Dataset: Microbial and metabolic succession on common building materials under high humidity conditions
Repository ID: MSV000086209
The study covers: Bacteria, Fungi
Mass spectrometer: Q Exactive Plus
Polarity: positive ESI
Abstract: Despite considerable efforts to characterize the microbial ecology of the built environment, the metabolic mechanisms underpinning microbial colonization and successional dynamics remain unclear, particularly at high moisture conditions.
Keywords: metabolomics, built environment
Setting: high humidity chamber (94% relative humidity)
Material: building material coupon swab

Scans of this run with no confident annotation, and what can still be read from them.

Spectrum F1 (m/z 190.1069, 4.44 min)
strong (>30%): 137.059 [C8H9O2+ loss of 2 H2O + NH3] 149.023 155.070 [C8H11O3+ loss of H2O + NH3]
medium (5-30%): 59.050 [C3H7O+] 81.070 [C6H9+] 95.086 [C7H11+ loss of CH5NO4] 109.101 119.086 137.096 173.081 [C8H13O4+ loss of NH3]
weak (<5%): 57.070 [C4H9+] 73.065 93.070 109.065 111.044 [C6H7O2+ loss of C2H9NO2] 113.060 126.972 127.075 [C7H11O2+ loss of CH5NO2] 150.026 154.967 155.106 172.977
Call: Ion C8H16NO4+, likely [M+NH4]+ of C8H12O4; structure open. Estimated probability 0.88.

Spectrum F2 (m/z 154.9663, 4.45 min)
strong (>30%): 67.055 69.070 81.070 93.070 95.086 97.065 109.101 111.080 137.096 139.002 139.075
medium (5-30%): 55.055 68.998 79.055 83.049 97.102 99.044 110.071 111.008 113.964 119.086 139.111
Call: Reads as iron adduct ion (FeC4H5NO2+). This scan alone may not settle the call. Estimated probability 0.90.

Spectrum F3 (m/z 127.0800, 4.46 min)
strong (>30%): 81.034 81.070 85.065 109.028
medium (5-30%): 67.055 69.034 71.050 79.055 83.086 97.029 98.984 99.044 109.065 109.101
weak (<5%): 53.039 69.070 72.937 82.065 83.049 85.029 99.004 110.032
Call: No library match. Formula: undetermined.

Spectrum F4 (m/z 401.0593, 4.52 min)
strong (>30%): 155.010 [C3H8O5P+]
medium (5-30%): 98.985 [H4O4P+] 114.091 211.036 [C6H12O6P+] 229.047 [C6H14O7P+]
weak (<5%): 66.069 72.919 93.964 103.120 204.056 234.976 [C3H9O8P2+] 339.411 347.385
Call: Tentatively bis(glycerophospho)glycerol, O=P(O)(OCC(O)CO)OCC(O)COP(=O)(O)OCC(O)CO (C9H22O13P2, [M+H]+). Class: Organic phosphoric acids and derivatives. Estimated probability 0.59.
Possible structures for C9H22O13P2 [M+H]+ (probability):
0.59 bis(glycerophospho)glycerol, O=P(O)(OCC(O)CO)OCC(O)COP(=O)(O)OCC(O)CO
0.08 O=P(O)(OCC(O)CO)OP(=O)(OCC(O)CO)OCC(O)CO
0.33 none of these

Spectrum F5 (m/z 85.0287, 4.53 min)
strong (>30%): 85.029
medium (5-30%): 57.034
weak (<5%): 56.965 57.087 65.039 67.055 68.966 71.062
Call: Ion C4H5O2+, likely [M+H]+ of C4H4O2; structure open.

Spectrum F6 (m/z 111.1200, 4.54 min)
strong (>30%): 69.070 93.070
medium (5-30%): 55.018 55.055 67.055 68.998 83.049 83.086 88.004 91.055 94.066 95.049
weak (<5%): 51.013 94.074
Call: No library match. Formula: undetermined.

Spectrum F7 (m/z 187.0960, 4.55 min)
strong (>30%): 67.055 [C5H7+] 81.070 [C6H9+] 83.050 [C5H7O+] 93.070 [C7H9+ loss of C2H6O4] 95.086 [C7H11+ loss of C2H4O4] 98.984 101.965 107.085 [C8H11+ loss of CH4O4] 109.065 [C7H9O+ loss of C2H6O3] 109.101 [C8H13+ loss of CH2O4] 113.964 119.975 123.080 [C8H11O+ loss of CH2O2 + H2O] 123.117 125.096 [C8H13O+ loss of CH2O3] 140.995 151.075 [C9H11O2+ loss of 2 H2O] 169.086 [C9H13O3+ loss of H2O]
medium (5-30%): 69.070 [C5H9+] 79.055 [C6H7+] 117.959 153.091
Call: Ion C9H15O4+, likely [M+H]+ of C9H14O4; structure open. Estimated probability 0.88.

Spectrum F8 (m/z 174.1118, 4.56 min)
strong (>30%): 95.086 [C7H11+ loss of CH5NO3] 100.076 [C5H10NO+ loss of C3H6O2] 139.002
medium (5-30%): 59.050 [C3H7O+] 67.055 [C5H7+] 68.998 [C3HO2+] 69.070 [C5H9+] 71.050 [C4H7O+] 81.070 [C6H9+ loss of C2H7NO3] 93.070 [C7H9+ loss of CH7NO3] 97.065 [C6H9O+ loss of C2H7NO2] 109.101 111.008 111.044 [C6H7O2+ loss of C2H9NO] 111.081 [C7H11O+ loss of CH5NO2] 115.076 [C6H11O2+ loss of C2H5NO] 132.958 139.075 [C8H11O2+ loss of H2O + NH3] 139.111 155.974 157.013 157.086 [C8H13O3+ loss of NH3]
Call: Ion C8H16NO3+, likely [M+H]+ of C8H15NO3; structure open. Estimated probability 0.84.

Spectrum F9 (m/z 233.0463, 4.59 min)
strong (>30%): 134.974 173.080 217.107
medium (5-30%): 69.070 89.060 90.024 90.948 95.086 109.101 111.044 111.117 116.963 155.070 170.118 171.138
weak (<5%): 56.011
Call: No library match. Formula: undetermined. By mass alone: 155.070 C8H11O3+, 111.044 C6H7O2+, 109.101 C8H13+, 95.086 C7H11+, 89.060 C4H9O2+.

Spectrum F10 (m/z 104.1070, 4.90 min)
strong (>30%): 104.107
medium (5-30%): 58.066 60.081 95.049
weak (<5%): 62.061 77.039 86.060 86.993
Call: Tentative composition C5H14NO+.

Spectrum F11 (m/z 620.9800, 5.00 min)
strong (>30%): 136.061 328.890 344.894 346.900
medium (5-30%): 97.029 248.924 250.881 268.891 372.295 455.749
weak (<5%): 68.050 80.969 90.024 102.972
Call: Likely inorganic or metal-containing ion. Estimated probability 0.80.

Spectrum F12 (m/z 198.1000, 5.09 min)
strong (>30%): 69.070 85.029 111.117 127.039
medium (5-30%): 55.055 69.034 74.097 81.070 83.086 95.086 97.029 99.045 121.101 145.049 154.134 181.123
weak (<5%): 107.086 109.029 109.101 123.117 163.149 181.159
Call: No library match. Formula: undetermined. By mass alone: 127.039 C6H7O3+, 121.101 C9H13+, 95.086 C7H11+, 81.070 C6H9+, 74.097 C4H12N+, 69.070 C5H9+, 55.055 C4H7+.

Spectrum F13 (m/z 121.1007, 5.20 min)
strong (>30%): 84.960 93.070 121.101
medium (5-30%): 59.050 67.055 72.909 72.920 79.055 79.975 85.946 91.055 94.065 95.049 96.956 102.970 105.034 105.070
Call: Composition C9H13+; not identified further. This ion alone may not settle the call.

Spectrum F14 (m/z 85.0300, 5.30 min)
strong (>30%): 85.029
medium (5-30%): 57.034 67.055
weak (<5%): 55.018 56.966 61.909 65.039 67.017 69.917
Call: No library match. Formula: undetermined. Neutral losses: CO to 57.034. By mass alone: 57.034 C3H5O+, 55.018 C3H3O+.

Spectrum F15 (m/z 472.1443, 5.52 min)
strong (>30%): 139.038 [C7H7O3+] 263.054 [C13H11O6+] 287.055 305.064 [C15H13O7+]
medium (5-30%): 72.917 77.924 220.892 245.044 [C13H9O5+] 259.058 277.072 [C17H11NO3+•] 306.066 366.809
Call: Tentative composition C20H26NO12+. Estimated probability 0.70.

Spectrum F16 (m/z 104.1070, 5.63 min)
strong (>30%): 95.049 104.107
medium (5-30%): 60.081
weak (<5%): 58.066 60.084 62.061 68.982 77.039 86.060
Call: Tentative composition C5H14NO+.

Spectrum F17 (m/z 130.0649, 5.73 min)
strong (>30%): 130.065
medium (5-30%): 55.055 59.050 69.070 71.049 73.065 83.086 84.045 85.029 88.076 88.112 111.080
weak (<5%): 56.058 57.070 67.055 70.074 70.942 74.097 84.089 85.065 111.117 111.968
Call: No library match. Formula: undetermined. By mass alone: 73.065 C4H9O+, 69.070 C5H9+, 67.055 C5H7+, 59.050 C3H7O+, 57.070 C4H9+, 55.055 C4H7+.

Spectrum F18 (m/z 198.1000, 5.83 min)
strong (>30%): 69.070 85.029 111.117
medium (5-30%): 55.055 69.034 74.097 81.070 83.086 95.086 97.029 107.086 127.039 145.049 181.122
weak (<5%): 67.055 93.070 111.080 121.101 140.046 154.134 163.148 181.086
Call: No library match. Formula: undetermined. By mass alone: 127.039 C6H7O3+, 107.086 C8H11+, 95.086 C7H11+, 81.070 C6H9+, 74.097 C4H12N+, 69.070 C5H9+, 55.055 C4H7+.

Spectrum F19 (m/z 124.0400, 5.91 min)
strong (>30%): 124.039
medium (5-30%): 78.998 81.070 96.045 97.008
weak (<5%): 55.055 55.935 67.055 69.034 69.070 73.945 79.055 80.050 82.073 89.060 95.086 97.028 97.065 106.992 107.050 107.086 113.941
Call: Ion C6H6NO2+, likely [M+H]+ of C6H5NO2; structure open.

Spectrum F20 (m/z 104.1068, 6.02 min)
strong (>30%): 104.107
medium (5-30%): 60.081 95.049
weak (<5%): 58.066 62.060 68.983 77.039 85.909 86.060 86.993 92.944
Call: Tentative composition C5H14NO+.

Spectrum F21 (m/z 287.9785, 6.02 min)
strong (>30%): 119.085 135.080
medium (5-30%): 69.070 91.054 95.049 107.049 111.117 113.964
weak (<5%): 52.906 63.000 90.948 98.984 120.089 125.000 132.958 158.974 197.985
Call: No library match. Candidate ion formulas, none certain: C11H12BrClNO+ 0.22. By mass alone: 69.070 C5H9+.

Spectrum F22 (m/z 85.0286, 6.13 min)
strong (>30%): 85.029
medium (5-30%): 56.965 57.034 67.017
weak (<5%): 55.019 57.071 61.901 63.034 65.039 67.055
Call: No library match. Formula: undetermined. Neutral losses: H2O to 67.017, CO to 57.034, CH2O to 55.019. By mass alone: 57.034 C3H5O+.
